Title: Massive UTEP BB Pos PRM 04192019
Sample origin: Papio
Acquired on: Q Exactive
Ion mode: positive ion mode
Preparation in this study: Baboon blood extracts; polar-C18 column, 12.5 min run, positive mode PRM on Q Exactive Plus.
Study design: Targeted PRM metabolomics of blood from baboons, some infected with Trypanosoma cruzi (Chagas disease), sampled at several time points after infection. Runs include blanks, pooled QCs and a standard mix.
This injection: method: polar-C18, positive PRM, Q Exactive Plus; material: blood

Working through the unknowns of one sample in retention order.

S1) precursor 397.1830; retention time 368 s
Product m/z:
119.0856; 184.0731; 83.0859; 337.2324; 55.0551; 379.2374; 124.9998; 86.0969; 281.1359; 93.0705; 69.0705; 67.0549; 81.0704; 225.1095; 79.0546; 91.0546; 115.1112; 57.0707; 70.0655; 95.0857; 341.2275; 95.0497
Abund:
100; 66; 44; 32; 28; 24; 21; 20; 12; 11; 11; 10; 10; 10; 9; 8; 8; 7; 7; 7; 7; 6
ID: Fragments with one fitting formula: 119.0856 C9H11+, 95.0857 C7H11+, 93.0705 C7H9+, 91.0546 C7H7+, 86.0969 C5H12N+, 83.0859 C6H11+, 81.0704 C6H9+, 79.0546 C6H7+, 70.0655 C4H8N+, 69.0705 C5H9+, 67.0549 C5H7+, 57.0707 C4H9+, 55.0551 C4H7+.

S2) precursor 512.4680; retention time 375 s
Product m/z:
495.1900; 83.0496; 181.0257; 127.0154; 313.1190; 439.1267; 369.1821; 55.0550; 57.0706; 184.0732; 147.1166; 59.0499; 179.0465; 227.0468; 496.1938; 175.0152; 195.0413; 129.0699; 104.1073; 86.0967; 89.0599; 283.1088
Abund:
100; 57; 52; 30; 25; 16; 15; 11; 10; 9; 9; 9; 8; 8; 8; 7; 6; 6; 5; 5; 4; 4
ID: Fragments with one fitting formula: 104.1073 C5H14NO+, 59.0499 C3H7O+, 57.0706 C4H9+, 55.0550 C4H7+.

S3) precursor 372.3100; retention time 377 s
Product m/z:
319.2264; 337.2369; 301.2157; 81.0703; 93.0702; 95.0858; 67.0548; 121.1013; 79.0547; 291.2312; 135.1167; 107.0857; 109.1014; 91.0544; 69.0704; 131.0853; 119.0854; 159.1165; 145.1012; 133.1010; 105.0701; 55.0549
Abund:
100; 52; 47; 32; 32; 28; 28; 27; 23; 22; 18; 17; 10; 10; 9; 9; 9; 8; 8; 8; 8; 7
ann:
-; -; -; C6H9+; C7H9+; C7H11+; C5H7+; C9H13+; C6H7+; C19H31O2+ (loss of C2H11NO2); C10H15+; C8H11+; C8H13+; C7H7+; C5H9+; C10H11+; C9H11+; C12H15+; C11H13+; C10H13+; C8H9+; C4H7+
ID: Best ion formula, uncertain: C21H42NO4+. A better scan would help confirm this. Confidence 0.87.

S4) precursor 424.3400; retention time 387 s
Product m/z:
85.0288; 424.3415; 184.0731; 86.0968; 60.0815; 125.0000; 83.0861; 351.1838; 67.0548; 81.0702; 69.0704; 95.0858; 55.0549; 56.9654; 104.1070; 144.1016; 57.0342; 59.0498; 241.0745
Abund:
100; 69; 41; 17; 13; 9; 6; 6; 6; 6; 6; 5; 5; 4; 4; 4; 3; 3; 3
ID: Fragments with one fitting formula: 95.0858 C7H11+, 86.0968 C5H12N+, 85.0288 C4H5O2+, 83.0861 C6H11+, 81.0702 C6H9+, 69.0704 C5H9+, 67.0548 C5H7+, 60.0815 C3H10N+. Often a marker: 85.0288 (the acylcarnitine marker); isomers are possible.

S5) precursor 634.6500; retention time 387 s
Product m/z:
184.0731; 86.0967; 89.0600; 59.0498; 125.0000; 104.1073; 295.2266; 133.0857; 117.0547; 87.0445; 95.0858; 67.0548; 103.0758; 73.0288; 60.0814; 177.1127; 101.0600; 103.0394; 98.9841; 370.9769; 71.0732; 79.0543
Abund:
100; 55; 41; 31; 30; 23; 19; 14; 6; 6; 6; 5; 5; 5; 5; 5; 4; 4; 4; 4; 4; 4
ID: Fragments with one fitting formula: 117.0547 C5H9O3+, 104.1073 C5H14NO+, 95.0858 C7H11+, 89.0600 C4H9O2+, 87.0445 C4H7O2+, 86.0967 C5H12N+, 67.0548 C5H7+, 59.0498 C3H7O+. Often a marker: 104.1073 (choline), 89.0600 (polyethylene glycol unit); isomers are possible.

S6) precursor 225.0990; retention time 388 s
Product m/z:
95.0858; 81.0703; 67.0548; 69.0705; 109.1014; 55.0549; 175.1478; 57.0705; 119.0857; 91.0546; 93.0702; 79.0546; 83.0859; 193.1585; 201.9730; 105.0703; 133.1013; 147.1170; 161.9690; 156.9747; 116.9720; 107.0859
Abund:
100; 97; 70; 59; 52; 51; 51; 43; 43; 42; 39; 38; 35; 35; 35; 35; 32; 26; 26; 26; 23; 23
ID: Reads as inorganic or metal-containing ion. A better scan would help confirm this. Confidence 0.78.

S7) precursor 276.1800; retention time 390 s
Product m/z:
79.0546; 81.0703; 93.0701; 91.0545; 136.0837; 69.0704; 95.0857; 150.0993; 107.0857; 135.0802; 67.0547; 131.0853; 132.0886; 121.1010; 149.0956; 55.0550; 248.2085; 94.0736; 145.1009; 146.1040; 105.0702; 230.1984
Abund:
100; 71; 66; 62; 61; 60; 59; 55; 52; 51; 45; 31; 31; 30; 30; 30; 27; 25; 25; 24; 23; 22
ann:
C6H7+; C6H9+; C7H9+; C7H7+; -; C5H9+; C7H11+; -; C8H11+; C9H11O+; C5H7+; C10H11+; -; C9H13+; C10H13O+; C4H7+; -; -; C11H13+; -; C8H9+; -
ID: Best ion formula, uncertain: C13H26NO5+. A better scan would help confirm this. Confidence 0.80.

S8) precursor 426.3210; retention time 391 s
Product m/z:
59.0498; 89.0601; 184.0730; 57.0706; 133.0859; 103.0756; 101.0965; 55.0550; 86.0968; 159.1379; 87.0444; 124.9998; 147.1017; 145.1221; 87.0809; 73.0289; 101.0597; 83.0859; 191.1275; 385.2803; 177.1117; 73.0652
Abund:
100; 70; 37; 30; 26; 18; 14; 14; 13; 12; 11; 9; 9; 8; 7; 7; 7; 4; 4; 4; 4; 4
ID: Fragments with one fitting formula: 89.0601 C4H9O2+, 87.0444 C4H7O2+, 86.0968 C5H12N+, 73.0289 C3H5O2+, 59.0498 C3H7O+, 57.0706 C4H9+, 55.0550 C4H7+. Often a marker: 89.0601 (polyethylene glycol unit); isomers are possible.

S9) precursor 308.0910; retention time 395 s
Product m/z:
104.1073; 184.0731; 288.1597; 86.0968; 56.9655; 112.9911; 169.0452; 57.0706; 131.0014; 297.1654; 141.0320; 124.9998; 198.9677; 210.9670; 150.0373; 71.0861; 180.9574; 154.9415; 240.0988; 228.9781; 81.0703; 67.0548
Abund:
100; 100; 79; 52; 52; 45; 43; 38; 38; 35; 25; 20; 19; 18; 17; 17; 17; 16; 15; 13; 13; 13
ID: Fragments with one fitting formula: 104.1073 C5H14NO+, 86.0968 C5H12N+, 81.0703 C6H9+, 71.0861 C5H11+, 67.0548 C5H7+, 57.0706 C4H9+. Often a marker: 104.1073 (choline); isomers are possible.

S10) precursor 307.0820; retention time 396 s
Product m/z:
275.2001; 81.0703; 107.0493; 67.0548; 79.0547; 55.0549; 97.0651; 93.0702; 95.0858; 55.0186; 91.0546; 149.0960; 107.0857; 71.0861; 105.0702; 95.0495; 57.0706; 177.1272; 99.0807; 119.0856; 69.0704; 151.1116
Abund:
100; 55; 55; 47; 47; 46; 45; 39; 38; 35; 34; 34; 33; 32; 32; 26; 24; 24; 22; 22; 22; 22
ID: Fragments with one fitting formula: 119.0856 C9H11+, 107.0857 C8H11+, 105.0702 C8H9+, 95.0858 C7H11+, 93.0702 C7H9+, 91.0546 C7H7+, 81.0703 C6H9+, 79.0547 C6H7+, 71.0861 C5H11+, 69.0704 C5H9+, 67.0548 C5H7+, 57.0706 C4H9+, 55.0549 C4H7+, 55.0186 C3H3O+. Often a marker: 91.0546 (benzyl or tropylium); isomers are possible.

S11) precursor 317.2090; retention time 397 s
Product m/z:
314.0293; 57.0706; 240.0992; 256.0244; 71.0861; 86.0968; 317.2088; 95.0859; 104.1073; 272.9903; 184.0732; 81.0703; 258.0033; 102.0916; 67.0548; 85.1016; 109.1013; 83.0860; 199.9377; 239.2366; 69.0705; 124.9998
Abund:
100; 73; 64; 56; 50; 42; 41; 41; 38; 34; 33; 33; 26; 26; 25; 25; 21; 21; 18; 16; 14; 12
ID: Fragments with one fitting formula: 109.1013 C8H13+, 104.1073 C5H14NO+, 95.0859 C7H11+, 86.0968 C5H12N+, 85.1016 C6H13+, 83.0860 C6H11+, 81.0703 C6H9+, 71.0861 C5H11+, 69.0705 C5H9+, 67.0548 C5H7+, 57.0706 C4H9+. Often a marker: 104.1073 (choline); isomers are possible.

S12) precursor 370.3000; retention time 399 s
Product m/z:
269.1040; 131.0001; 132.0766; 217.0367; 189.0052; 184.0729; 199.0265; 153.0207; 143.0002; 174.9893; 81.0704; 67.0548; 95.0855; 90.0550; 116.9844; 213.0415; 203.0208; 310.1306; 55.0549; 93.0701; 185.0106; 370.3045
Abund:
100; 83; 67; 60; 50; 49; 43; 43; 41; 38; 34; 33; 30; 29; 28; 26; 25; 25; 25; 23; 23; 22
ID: Fragments with one fitting formula: 93.0701 C7H9+, 90.0550 C3H8NO2+, 81.0704 C6H9+, 67.0548 C5H7+, 55.0549 C4H7+.

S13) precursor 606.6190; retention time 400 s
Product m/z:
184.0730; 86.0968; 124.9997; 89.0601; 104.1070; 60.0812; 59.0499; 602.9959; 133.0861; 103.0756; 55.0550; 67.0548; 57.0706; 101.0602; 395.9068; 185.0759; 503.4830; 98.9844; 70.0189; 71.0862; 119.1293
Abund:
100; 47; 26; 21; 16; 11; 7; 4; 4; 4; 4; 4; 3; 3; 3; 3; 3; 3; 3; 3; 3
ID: Fragments with one fitting formula: 104.1070 C5H14NO+, 89.0601 C4H9O2+, 86.0968 C5H12N+, 60.0812 C3H10N+, 59.0499 C3H7O+. Often a marker: 104.1070 (choline), 89.0601 (polyethylene glycol unit); isomers are possible.

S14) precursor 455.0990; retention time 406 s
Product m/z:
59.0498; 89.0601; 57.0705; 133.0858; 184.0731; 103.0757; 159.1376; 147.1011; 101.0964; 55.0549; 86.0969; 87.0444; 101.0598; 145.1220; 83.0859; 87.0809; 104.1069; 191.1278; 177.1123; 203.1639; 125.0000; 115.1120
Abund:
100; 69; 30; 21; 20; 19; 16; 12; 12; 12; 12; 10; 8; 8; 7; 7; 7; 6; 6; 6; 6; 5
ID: Fragments with one fitting formula: 104.1069 C5H14NO+, 89.0601 C4H9O2+, 87.0444 C4H7O2+, 86.0969 C5H12N+, 83.0859 C6H11+, 59.0498 C3H7O+, 57.0705 C4H9+, 55.0549 C4H7+. Often a marker: 89.0601 (polyethylene glycol unit); isomers are possible.

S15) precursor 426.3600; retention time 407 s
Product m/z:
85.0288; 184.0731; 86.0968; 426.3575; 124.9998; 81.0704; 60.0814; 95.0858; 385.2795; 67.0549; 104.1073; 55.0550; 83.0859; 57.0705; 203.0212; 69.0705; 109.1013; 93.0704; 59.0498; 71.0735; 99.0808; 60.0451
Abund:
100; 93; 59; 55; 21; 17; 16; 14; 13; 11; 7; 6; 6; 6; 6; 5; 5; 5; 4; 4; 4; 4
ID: Fragments with one fitting formula: 104.1073 C5H14NO+, 95.0858 C7H11+, 86.0968 C5H12N+, 85.0288 C4H5O2+, 83.0859 C6H11+, 81.0704 C6H9+, 69.0705 C5H9+, 67.0549 C5H7+, 60.0814 C3H10N+, 57.0705 C4H9+, 55.0550 C4H7+. Often a marker: 85.0288 (the acylcarnitine marker); isomers are possible.

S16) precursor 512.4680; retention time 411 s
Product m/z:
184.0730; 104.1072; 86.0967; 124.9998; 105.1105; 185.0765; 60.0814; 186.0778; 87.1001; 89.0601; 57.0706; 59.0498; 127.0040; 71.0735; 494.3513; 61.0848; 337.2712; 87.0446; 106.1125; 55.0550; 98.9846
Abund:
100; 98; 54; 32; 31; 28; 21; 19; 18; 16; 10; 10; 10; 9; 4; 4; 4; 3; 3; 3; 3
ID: Fragments with one fitting formula: 104.1072 C5H14NO+, 89.0601 C4H9O2+, 86.0967 C5H12N+, 60.0814 C3H10N+, 59.0498 C3H7O+, 57.0706 C4H9+. Often a marker: 104.1072 (choline), 89.0601 (polyethylene glycol unit); isomers are possible.

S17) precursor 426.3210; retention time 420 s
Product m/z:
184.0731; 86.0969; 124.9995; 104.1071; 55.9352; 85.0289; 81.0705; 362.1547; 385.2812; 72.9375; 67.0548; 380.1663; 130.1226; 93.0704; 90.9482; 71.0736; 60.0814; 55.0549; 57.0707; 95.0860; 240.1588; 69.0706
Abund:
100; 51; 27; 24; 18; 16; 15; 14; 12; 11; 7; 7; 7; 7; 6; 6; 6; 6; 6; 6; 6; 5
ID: Fragments with one fitting formula: 104.1071 C5H14NO+, 95.0860 C7H11+, 93.0704 C7H9+, 86.0969 C5H12N+, 85.0289 C4H5O2+, 81.0705 C6H9+, 69.0706 C5H9+, 67.0548 C5H7+, 60.0814 C3H10N+, 57.0707 C4H9+, 55.0549 C4H7+. Often a marker: 104.1071 (choline), 85.0289 (the acylcarnitine marker); isomers are possible.

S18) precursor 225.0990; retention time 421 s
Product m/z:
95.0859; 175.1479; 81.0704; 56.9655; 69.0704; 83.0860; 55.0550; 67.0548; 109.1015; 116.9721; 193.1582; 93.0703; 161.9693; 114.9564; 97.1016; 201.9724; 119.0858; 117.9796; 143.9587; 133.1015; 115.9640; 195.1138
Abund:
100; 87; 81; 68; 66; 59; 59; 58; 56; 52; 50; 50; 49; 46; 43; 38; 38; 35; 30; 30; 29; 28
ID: Reads as inorganic or metal-containing ion. A better scan would help confirm this. Confidence 0.78.

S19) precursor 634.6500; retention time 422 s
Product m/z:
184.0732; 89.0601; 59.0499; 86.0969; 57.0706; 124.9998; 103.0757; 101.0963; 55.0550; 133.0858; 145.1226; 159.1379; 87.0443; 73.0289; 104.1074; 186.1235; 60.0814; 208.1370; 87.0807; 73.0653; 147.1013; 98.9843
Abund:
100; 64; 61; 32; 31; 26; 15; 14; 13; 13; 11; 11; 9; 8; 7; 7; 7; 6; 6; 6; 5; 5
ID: Fragments with one fitting formula: 104.1074 C5H14NO+, 89.0601 C4H9O2+, 87.0443 C4H7O2+, 86.0969 C5H12N+, 73.0289 C3H5O2+, 60.0814 C3H10N+, 59.0499 C3H7O+, 57.0706 C4H9+, 55.0550 C4H7+. Often a marker: 89.0601 (polyethylene glycol unit); isomers are possible.

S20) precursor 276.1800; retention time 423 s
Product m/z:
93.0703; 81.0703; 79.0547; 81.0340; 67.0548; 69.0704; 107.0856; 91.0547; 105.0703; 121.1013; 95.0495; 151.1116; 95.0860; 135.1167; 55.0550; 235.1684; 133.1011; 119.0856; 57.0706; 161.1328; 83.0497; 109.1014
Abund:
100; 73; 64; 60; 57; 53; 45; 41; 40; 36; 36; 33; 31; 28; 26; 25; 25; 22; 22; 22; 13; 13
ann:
C7H9+; C6H9+; C6H7+; C5H5O+; C5H7+; C5H9+; C8H11+; C7H7+; C8H9+; C9H13+; C6H7O+; C10H15O+; C7H11+; C10H15+; C4H7+; -; C10H13+; C9H11+; C4H9+; C12H17+; C5H7O+; C8H13+
ID: Best ion formula, uncertain: C13H26NO5+. Confidence 0.81.

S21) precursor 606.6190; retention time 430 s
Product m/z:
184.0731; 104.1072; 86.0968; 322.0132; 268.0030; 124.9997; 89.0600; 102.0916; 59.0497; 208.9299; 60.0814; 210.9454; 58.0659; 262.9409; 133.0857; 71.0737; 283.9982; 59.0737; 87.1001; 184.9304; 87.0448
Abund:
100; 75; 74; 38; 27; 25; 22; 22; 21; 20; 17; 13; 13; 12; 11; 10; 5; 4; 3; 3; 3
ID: Fragments with one fitting formula: 104.1072 C5H14NO+, 89.0600 C4H9O2+, 86.0968 C5H12N+, 60.0814 C3H10N+, 59.0497 C3H7O+, 58.0659 C3H8N+. Often a marker: 104.1072 (choline), 89.0600 (polyethylene glycol unit); isomers are possible.

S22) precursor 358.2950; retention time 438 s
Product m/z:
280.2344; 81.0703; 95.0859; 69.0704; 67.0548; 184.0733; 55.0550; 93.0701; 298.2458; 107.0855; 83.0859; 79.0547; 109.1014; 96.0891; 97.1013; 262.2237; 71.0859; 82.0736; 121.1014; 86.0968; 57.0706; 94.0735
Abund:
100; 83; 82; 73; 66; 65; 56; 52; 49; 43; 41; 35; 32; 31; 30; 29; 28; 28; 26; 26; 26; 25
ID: Fragments with one fitting formula: 121.1014 C9H13+, 109.1014 C8H13+, 97.1013 C7H13+, 95.0859 C7H11+, 93.0701 C7H9+, 86.0968 C5H12N+, 83.0859 C6H11+, 81.0703 C6H9+, 79.0547 C6H7+, 71.0859 C5H11+, 69.0704 C5H9+, 67.0548 C5H7+, 57.0706 C4H9+, 55.0550 C4H7+.
